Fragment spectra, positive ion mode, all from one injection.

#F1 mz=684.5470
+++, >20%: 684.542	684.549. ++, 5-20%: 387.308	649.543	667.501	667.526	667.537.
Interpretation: Likely inorganic or metal-containing ion. Elutes at 10.6 min.

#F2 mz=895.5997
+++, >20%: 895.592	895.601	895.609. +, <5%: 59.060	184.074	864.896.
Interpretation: Probably PC 44:12, C52H80NO8P, as [M+NH4]+. Elutes at 7.1 min.
Peak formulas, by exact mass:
  m/z 895.601 C52H84N2O8P+ (precursor)
  m/z 895.592 C52H84N2O8P+ (precursor)
  m/z 59.060 C2H7N2+

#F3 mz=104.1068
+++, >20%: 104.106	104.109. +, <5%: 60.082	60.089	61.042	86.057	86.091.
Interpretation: Tentatively Choline, C[N+](C)(C)CCO (C5H14NO, [M]+). Elutes at 1.8 min.

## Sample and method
Organism: Homo sapiens
Preparation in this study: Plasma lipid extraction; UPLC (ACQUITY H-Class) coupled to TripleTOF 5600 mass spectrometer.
Run details: material: plasma
Dataset: Comparable plasma lipid changes in patients with high-grade cervical intraepithelial neoplasia and patients with cervical cancer
MassIVE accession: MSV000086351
